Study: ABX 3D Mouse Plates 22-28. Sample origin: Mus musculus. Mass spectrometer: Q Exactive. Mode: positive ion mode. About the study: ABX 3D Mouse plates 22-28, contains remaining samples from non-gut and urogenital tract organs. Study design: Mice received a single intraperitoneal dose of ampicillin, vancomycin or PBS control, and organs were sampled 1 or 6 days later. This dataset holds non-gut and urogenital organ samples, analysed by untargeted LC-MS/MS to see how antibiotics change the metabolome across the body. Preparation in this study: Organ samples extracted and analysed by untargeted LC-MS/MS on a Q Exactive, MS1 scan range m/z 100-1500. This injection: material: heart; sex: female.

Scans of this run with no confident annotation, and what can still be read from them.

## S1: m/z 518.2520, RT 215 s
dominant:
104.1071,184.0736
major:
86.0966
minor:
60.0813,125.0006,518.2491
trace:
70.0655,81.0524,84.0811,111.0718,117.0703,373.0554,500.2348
Tentative composition C24H41NO9P+. Class: Glycerophospholipids.
Fragment ions: 518.2491: precursor | 184.0736: C5H15NO4P+ | 125.0006: C2H6O4P+ | 104.1071: C5H14NO+ | 86.0966: C5H12N+ | 60.0813: C3H10N+

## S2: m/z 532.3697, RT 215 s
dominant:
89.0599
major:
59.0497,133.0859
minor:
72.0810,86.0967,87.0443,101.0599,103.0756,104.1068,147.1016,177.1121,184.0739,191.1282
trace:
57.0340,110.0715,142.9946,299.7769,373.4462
Tentative composition C24H54NO11+. Class: Organooxygen compounds.
Fragment ions: 191.1282: C9H19O4+ | 177.1121: C8H17O4+ | 147.1016: C7H15O3+ | 133.0859: C6H13O3+ | 103.0756: C5H11O2+ | 101.0599: C5H9O2+ | 89.0599: C4H9O2+ | 87.0443: C4H7O2+ | 59.0497: C3H7O+ | 57.0340: C3H5O+

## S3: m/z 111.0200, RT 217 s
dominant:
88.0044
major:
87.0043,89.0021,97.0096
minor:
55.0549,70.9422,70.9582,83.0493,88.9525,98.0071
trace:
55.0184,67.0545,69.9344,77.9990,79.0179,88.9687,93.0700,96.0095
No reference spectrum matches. No formula scored well.

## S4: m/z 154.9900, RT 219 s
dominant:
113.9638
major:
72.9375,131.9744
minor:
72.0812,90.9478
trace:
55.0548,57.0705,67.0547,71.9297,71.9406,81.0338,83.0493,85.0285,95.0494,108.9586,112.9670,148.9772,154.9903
Likely inorganic or metal-containing ion.

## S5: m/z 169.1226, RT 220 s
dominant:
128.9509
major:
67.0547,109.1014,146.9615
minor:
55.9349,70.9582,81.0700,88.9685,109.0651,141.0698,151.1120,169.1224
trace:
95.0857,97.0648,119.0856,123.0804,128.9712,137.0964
Ion C10H17O2+, likely [M+H]+ of C10H16O2; structure open. Much of the strong signal is not assigned to this ion.

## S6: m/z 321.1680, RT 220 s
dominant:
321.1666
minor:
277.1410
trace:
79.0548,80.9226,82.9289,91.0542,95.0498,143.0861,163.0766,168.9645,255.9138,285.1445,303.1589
Tentative composition C16H26NaO5+. A better scan would help confirm this.
Fragment ions: 321.1666: precursor | 277.1410: C14H22NaO4+ loss of C2H4O | 163.0766: C10H11O2+ | 143.0861: C11H11+ | 95.0498: C6H7O+ | 91.0542: C7H7+ | 79.0548: C6H7+

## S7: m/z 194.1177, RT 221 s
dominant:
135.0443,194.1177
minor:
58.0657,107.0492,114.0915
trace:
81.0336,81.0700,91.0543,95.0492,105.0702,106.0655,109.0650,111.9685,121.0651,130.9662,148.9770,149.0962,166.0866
Ion C11H16NO2+, likely [M+H]+ of C11H15NO2; structure open.
Fragment ions: 194.1177: precursor | 149.0962: C10H13O+ loss of CH3NO | 135.0443: C8H7O2+ loss of C3H9N | 114.0915: C6H12NO+ loss of C5H4O | 109.0650: C7H9O+ loss of C4H7NO | 107.0492: C7H7O+ loss of C4H9NO | 95.0492: C6H7O+ loss of C5H9NO | 91.0543: C7H7+ | 81.0700: C6H9+ | 81.0336: C5H5O+ | 58.0657: C3H8N+

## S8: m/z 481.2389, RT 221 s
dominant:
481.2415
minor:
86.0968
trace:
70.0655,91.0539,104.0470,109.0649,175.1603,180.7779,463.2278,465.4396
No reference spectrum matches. Tentative formulas, best first: C20H37N2O11+ (score 0.73, explains 73%). Top candidate: [M+H]+ of C20H36N2O11. Assuming C20H37N2O11+: peaks explained: 463.2278 C20H35N2O10+, 109.0649 C7H9O+, 91.0539 C7H7+, 86.0968 C5H12N+, 70.0655 C4H8N+. Neutral losses: H2O to 463.2278.

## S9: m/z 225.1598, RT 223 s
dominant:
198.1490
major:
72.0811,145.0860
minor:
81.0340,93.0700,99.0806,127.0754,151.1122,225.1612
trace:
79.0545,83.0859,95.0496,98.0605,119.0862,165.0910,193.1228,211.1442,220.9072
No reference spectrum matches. No formula scored well. Neutral losses: HCN to 198.1490. Small ions: 151.1122 C10H15O+, 127.0754 C7H11O2+, 99.0806 C6H11O+, 93.0700 C7H9+, 81.0340 C5H5O+, 72.0811 C4H10N+.

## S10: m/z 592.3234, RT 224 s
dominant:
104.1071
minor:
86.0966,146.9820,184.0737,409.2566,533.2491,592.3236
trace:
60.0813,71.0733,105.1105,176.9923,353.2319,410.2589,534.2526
Tentatively the lipid LPC 18:1;O3 (C26H52NO10P, [M+Na]+).
Fragment ions: 592.3236: precursor | 533.2491: C23H43NaO10P+ loss of C3H9N | 409.2566: C21H38NaO6+ | 146.9820: C2H5NaO4P+ | 104.1071: C5H14NO+ | 86.0966: C5H12N+

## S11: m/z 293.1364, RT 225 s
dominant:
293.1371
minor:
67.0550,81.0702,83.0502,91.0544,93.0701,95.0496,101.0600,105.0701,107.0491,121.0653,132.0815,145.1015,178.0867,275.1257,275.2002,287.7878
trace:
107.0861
Tentative composition C14H22NaO5+. This spectrum alone may not be enough to confirm it.
Fragment ions: 293.1371: precursor | 275.1257: C14H20NaO4+ loss of H2O | 145.1015: C11H13+ | 121.0653: C8H9O+ | 107.0861: C8H11+ | 107.0491: C7H7O+ | 105.0701: C8H9+ | 101.0600: C5H9O2+ | 95.0496: C6H7O+ | 93.0701: C7H9+ | 91.0544: C7H7+ | 83.0502: C5H7O+ | 81.0702: C6H9+ | 67.0550: C5H7+

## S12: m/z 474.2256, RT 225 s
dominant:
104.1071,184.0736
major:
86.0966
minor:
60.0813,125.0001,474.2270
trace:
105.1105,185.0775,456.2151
Tentative composition C22H37NO8P+.
Fragment ions: 474.2270: precursor | 456.2151: C22H35NO7P+ loss of H2O | 184.0736: C5H15NO4P+ | 125.0001: C2H6O4P+ | 104.1071: C5H14NO+ | 86.0966: C5H12N+ | 60.0813: C3H10N+
Ranked candidates for C22H37NO8P [M+H]+: CCC=CC=CC(=O)OCC(COP(=O)(O)OCC[N+](C)(C)C)OC(=O)C=CC=CCC 0.36 | other 0.64

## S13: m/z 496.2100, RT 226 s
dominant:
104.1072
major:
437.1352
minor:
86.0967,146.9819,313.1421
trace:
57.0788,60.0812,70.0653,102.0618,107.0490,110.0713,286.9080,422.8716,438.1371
Tentative composition C22H36NNaO8P+. Class: Glycerophospholipids.
Fragment ions: 437.1352: C19H27NaO8P+ loss of C3H9N | 146.9819: C2H5NaO4P+ | 104.1072: C5H14NO+ | 86.0967: C5H12N+
Ranked candidates: CCC=CC=CC(=O)OCC(COP(=O)(O)OCC[N+](C)(C)C)OC(=O)C=CC=CCC as [M+Na]+ 0.09 | CC(C)=CCc1cc(CCC(=O)OCC(O)COP(=O)([O-])OCC[N+](C)(C)C)ccc1O as [M+Na]+ (in silico) 0.03 | other 0.88

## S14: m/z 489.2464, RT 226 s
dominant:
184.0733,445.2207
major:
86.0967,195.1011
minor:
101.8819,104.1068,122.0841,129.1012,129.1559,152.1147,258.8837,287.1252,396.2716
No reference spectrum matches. No formula scored well. Small ions: 104.1068 C5H14NO+, 86.0967 C5H12N+.

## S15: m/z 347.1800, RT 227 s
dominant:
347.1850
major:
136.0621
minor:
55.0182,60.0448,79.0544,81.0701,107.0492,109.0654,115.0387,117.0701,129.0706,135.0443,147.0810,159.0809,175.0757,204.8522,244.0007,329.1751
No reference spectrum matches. No formula scored well. Small ions: 136.0621 C5H6N5+, 129.0706 C10H9+, 117.0701 C9H9+, 115.0387 C5H7O3+, 109.0654 C7H9O+, 107.0492 C7H7O+, 81.0701 C6H9+, 79.0544 C6H7+, 60.0448 C2H6NO+, 55.0182 C3H3O+.

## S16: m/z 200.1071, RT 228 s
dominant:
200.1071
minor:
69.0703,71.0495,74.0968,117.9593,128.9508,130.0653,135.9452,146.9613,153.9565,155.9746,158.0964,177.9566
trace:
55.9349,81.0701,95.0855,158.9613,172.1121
Ion C13H14NO+, likely [M+H]+ of C13H13NO; structure open.

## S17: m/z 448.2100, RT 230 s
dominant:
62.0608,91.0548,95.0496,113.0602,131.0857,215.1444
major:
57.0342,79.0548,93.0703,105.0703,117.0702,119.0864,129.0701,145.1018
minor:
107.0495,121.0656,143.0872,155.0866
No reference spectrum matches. No formula scored well. Small ions: 145.1018 C11H13+, 131.0857 C10H11+, 129.0701 C10H9+, 121.0656 C8H9O+, 119.0864 C9H11+, 117.0702 C9H9+, 113.0602 C6H9O2+, 107.0495 C7H7O+, 105.0703 C8H9+, 95.0496 C6H7O+, 93.0703 C7H9+, 91.0548 C7H7+, 79.0548 C6H7+, 62.0608 C2H8NO+, 57.0342 C3H5O+.

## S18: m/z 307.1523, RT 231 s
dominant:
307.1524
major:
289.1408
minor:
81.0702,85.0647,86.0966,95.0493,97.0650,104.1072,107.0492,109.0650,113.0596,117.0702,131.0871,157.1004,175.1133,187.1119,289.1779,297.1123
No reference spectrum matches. No formula scored well. Small ions: 117.0702 C9H9+, 109.0650 C7H9O+, 107.0492 C7H7O+, 104.1072 C5H14NO+, 97.0650 C6H9O+, 95.0493 C6H7O+, 86.0966 C5H12N+, 85.0647 C5H9O+, 81.0702 C6H9+.

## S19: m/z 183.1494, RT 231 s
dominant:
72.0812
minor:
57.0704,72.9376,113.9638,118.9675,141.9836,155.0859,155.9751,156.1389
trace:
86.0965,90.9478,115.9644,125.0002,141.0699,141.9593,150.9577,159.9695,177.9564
Tentative composition C10H19N2O+.
Fragment ions: 156.1389: C9H18NO+ loss of HCN | 86.0965: C5H12N+ loss of C5H7NO | 72.0812: C4H10N+ | 57.0704: C4H9+

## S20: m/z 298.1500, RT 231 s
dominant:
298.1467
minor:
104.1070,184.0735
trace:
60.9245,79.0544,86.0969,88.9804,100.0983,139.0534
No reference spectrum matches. No formula scored well. Small ions: 104.1070 C5H14NO+, 86.0969 C5H12N+, 79.0544 C6H7+.

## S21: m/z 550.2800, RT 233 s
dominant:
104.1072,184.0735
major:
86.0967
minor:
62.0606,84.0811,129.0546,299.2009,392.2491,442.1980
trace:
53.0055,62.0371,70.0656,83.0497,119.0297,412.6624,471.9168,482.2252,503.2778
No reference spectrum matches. Tentative formulas, best first: C32H40NO7+ (score 0.69, explains 78%). Top candidate: [M+H]+ of C32H39NO7. Assuming C32H40NO7+: main product ions: 299.2009 C20H27O2+, 129.0546 C6H9O3+, 104.1072 C5H14NO+, 86.0967 C5H12N+, 84.0811 C5H10N+, 83.0497 C5H7O+, 70.0656 C4H8N+, 62.0606 C2H8NO+.

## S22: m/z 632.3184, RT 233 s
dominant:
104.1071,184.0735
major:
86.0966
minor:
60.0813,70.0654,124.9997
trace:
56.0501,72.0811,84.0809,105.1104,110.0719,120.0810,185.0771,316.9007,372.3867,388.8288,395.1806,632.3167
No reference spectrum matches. Tentative formulas, best first: C32H46N3O10+ (score 0.18, explains 84%). Small ions: 104.1071 C5H14NO+, 86.0966 C5H12N+, 70.0654 C4H8N+, 60.0813 C3H10N+.

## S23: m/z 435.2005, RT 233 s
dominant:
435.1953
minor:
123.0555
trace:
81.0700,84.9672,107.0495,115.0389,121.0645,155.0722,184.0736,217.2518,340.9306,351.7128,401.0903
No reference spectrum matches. No formula scored well. Small ions: 123.0555 C6H7N2O+, 115.0389 C5H7O3+, 107.0495 C7H7O+, 81.0700 C6H9+.

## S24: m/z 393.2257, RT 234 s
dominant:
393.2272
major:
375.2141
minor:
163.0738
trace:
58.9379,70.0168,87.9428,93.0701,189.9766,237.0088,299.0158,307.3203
Ion C20H34NaO6+, likely [M+Na]+ of C20H34O6; structure open.
Fragment ions: 393.2272: precursor | 375.2141: C20H32NaO5+ loss of H2O | 163.0738: C8H12NaO2+ | 93.0701: C7H9+
Ranked candidates for C20H34O6 [M+Na]+: 6-keto-PGF1a, CCCCCC(O)C=CC1C(O)CC(O)C1CC(=O)CCCCC(=O)O 0.47 | other 0.53

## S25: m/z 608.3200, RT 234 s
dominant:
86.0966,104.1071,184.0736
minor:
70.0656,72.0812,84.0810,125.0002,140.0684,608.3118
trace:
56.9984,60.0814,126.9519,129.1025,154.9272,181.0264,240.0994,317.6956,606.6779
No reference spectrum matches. Tentative formulas, best first: C33H47NNaO8+ (score 0.49, explains 82%). Small ions: 104.1071 C5H14NO+, 86.0966 C5H12N+, 84.0810 C5H10N+, 72.0812 C4H10N+, 70.0656 C4H8N+.
